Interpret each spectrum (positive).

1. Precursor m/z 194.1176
[58.066,18.96] C3H8N+
[107.049,2.66] C7H7O+
[135.044,62.70] C8H7O2+
[194.117,100.00] precursor
Identity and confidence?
Tentatively (4-carboxyphenyl)methyl-trimethylazanium, C[N+](C)(C)Cc1ccc(C(=O)O)cc1 or a related isomer (C11H16NO2, [M]+). It comes off at 2.2 min.
Ranked candidates for C11H16NO2 [M]+: (4-carboxyphenyl)methyl-trimethylazanium, C[N+](C)(C)Cc1ccc(C(=O)O)cc1 (40%) | (3-carboxyphenyl)methyl-trimethylazanium, C[N+](C)(C)Cc1cccc(C(=O)O)c1 (6%) | not listed (54%)

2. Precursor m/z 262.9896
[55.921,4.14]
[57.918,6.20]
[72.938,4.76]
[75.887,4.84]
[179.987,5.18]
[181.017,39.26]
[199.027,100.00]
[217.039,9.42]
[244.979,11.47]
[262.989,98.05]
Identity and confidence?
Neutral losses: H2O to 244.979. Formula candidates: C5H13O6P2S+, score 0.09. It comes off at 2.2 min.

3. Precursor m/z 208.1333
[84.960,67.33]
[92.049,7.43] C6H6N+
[102.970,13.72]
[125.986,5.38]
[143.997,12.05]
[149.059,17.72] C9H9O2+
[174.044,3.19]
[190.122,79.54] C12H16NO+
[208.133,100.00] precursor
What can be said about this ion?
Ion formula C12H18NO2+; adduct and structure open. This scan alone may not settle the call. It comes off at 2.2 min.

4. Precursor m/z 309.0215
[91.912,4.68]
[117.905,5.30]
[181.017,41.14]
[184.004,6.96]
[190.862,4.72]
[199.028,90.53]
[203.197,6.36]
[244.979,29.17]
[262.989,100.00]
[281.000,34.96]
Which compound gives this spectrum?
Likely calcium adduct ion: CaC11H13N2O4S+. It comes off at 2.2 min.

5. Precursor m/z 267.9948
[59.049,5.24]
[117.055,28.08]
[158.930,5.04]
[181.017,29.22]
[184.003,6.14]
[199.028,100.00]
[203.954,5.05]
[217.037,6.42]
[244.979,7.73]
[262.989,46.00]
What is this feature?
Likely metal adduct ion. It comes off at 2.2 min.

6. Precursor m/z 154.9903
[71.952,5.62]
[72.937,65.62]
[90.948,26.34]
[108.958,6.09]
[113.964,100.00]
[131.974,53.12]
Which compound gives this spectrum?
Likely inorganic or metal-containing ion. It comes off at 2.3 min.

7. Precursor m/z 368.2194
[68.095,5.76]
[110.071,37.52] C5H8N3+
[132.166,5.91]
[163.965,6.76]
[204.139,8.53] C13H18NO+
[322.213,26.71] C17H28N3O3+
[368.217,100.00] precursor
Identity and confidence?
Tentative composition C18H30N3O5+. It comes off at 2.4 min.

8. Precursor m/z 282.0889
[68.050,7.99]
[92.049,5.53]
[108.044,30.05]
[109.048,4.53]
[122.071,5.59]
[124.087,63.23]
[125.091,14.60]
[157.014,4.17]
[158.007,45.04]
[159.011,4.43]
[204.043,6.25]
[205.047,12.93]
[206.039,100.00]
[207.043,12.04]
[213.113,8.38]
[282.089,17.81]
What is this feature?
By mass alone: 124.087 C6H10N3+, 122.071 C6H8N3+, 108.044 C6H6NO+, 92.049 C6H6N+, 68.050 C4H6N+. It comes off at 2.4 min.

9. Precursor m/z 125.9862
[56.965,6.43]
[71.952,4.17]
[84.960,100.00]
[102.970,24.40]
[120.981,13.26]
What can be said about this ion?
Likely calcium adduct ion: CaC3H4NO2+. It comes off at 2.4 min.

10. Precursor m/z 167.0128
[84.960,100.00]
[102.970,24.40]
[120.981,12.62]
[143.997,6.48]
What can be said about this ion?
Likely inorganic or metal-containing ion. It comes off at 2.4 min.

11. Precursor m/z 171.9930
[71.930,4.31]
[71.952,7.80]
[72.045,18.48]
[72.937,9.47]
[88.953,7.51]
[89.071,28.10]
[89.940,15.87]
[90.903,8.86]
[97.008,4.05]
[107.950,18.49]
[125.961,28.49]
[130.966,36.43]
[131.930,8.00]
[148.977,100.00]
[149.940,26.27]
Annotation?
Likely inorganic or metal-containing ion. It comes off at 2.5 min.

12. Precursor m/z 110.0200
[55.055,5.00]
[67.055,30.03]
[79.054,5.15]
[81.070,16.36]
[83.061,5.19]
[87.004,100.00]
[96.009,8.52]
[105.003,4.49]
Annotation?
Likely magnesium adduct ion: MgC2H4N3O+. This scan alone may not settle the call. It comes off at 2.5 min.

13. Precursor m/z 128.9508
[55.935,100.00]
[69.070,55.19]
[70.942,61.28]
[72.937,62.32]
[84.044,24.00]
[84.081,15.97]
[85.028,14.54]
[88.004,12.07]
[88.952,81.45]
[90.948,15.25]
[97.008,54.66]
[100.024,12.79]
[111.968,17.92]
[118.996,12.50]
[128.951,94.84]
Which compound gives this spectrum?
Likely iron adduct ion: FeC2H3NO2+. This scan alone may not settle the call. It comes off at 2.5 min.

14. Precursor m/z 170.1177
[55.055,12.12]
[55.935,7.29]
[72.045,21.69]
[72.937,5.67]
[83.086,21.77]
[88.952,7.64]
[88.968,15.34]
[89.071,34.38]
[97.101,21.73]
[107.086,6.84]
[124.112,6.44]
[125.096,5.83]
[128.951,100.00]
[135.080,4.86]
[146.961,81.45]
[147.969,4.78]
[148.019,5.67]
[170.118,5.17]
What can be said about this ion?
Ion formula C9H16NO2+; adduct and structure open. Much of the strong signal is not assigned to this ion. It comes off at 2.5 min.

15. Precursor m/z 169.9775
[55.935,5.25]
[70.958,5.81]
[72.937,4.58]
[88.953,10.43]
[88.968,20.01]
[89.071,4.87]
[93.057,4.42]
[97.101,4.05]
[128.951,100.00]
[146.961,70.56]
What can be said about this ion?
Likely inorganic or metal-containing ion. It comes off at 2.6 min.

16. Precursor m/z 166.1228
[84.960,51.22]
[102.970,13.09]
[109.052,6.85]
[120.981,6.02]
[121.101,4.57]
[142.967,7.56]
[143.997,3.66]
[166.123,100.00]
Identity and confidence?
Tentative composition C10H16NO+. It comes off at 2.6 min.

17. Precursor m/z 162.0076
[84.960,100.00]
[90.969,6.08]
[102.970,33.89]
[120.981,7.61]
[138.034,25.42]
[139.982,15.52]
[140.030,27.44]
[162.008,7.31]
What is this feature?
Likely inorganic or metal-containing ion. It comes off at 2.6 min.

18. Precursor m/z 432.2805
[87.044,5.01] C4H7O2+
[89.060,100.00] C4H9O2+ (piece *CCOCCO)
[133.086,59.57] C6H13O3+ (piece *CCOCCOCCO)
[177.112,15.49] C8H17O4+ (piece *CCOCCOCCOCCO)
[415.253,10.00] C18H39O10+
Identity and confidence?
Likely Nonaethylene glycol, OCCOCCOCCOCCOCCOCCOCCOCCOCCO (C18H38O10, [M+NH4]+). It comes off at 2.6 min.
Ranked candidates for C18H38O10 [M+NH4]+: Nonaethylene glycol, OCCOCCOCCOCCOCCOCCOCCOCCOCCO (88%) | not listed (12%)

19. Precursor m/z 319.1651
[60.081,16.54] C3H10N+ protonated trimethylamine
[85.029,100.00] C4H5O2+ acylcarnitine marker
[130.065,92.63] C9H8N+ indolylmethyl (quinolinium)
[155.052,5.16]
[176.071,28.25] C10H10NO2+ (piece *OC(=O)Cc1c[nH]c2ccccc12)
[198.095,5.55]
[260.090,7.63]
[319.165,58.11] precursor
What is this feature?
Likely C[N+](C)(C)CC(CC(=O)[O-])OC(=O)Cc1c[nH]c2ccccc12 (C17H22N2O4, [M+H]+). It comes off at 2.6 min.
Ranked candidates for C17H22N2O4 [M+H]+: C[N+](C)(C)CC(CC(=O)[O-])OC(=O)Cc1c[nH]c2ccccc12 (71%) | not listed (29%)

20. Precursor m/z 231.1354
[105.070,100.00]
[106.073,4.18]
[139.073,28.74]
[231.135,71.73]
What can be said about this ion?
[M+H]+ of C11H14N6; best candidate, uncertain: 2-N-[(2-methylphenyl)methyl]-1,3,5-triazine-2,4,6-triamine, Cc1ccccc1CNc1nc(N)nc(N)n1. It comes off at 2.7 min.
Ranked candidates for C11H14N6 [M+H]+: 2-N-[(2-methylphenyl)methyl]-1,3,5-triazine-2,4,6-triamine, Cc1ccccc1CNc1nc(N)nc(N)n1 (51%) | 2-N-[(4-methylphenyl)methyl]-1,3,5-triazine-2,4,6-triamine, Cc1ccc(CNc2nc(N)nc(N)n2)cc1 (4%) | not listed (45%)

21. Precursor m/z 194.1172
[58.066,17.46] C3H8N+
[71.952,8.48]
[107.049,2.90] C7H7O+
[130.989,4.98]
[135.044,65.19] C8H7O2+
[194.117,100.00] precursor
What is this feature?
Ion C11H16NO2+, likely [M]+ of C11H16NO2; structure open. It comes off at 2.7 min.
Ranked candidates for C11H16NO2 [M]+: (4-carboxyphenyl)methyl-trimethylazanium, C[N+](C)(C)Cc1ccc(C(=O)O)cc1 (48%) | (3-carboxyphenyl)methyl-trimethylazanium, C[N+](C)(C)Cc1cccc(C(=O)O)c1 (3%) | not listed (49%)

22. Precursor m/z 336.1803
[69.034,6.63] C4H5O+
[75.987,4.05]
[78.091,4.47]
[91.995,4.20]
[190.122,32.69] C12H16NO+
[204.936,5.42]
[208.136,6.29]
[254.103,6.10] C12H16NO5+
[336.181,100.00] precursor
Annotation?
Ion C18H26NO5+, likely [M+H]+ of C18H25NO5; structure open. This scan alone may not settle the call. It comes off at 2.7 min.
Ranked candidates for C18H25NO5 [M+H]+: CC(C)(C)OC(=O)Nc1ccc(O)cc1C1(C(=O)O)CCCCC1 (5%) | COc1ccc(C2(C(=O)O)CCCC2)c(NC(=O)OC(C)(C)C)c1 (5%) | COc1ccc(NC(=O)OC(C)(C)C)c(C2(C(=O)O)CCCC2)c1 (3%) | not listed (87%)

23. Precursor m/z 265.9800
[117.057,33.62] C8H7N+•
[143.073,25.24] C10H9N+•
[223.971,100.00] C9H7BrNO+
[224.973,6.95]
[265.981,31.27] precursor
Identity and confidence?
Ion C11H9BrNO2+, likely [M+H]+ of C11H8BrNO2; structure open. It comes off at 2.7 min.

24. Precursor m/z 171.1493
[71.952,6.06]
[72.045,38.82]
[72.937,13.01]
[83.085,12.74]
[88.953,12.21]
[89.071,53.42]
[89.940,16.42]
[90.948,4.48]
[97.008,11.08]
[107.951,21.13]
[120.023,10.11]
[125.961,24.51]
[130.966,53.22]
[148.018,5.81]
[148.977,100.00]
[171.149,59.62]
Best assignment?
Tentative composition C9H19N2O+. Much of the strong signal is not assigned to this ion. It comes off at 2.7 min.

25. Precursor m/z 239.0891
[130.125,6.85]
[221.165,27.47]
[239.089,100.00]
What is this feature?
Ion formula C10H16NaO5+; adduct and structure open. Another ion of the same compound would help confirm this. It comes off at 2.8 min.

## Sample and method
Species: Homo sapiens
MS platform: Q Exactive
Sampling clock time: 17:20
Extract: methanol-water (4:1)
Method: C18 positive mode Q Exactive
Material: blood plasma
Time: Visit1
Clinical group: sleep deprivation
Dataset: ONR Primary - Human-Plasma
MassIVE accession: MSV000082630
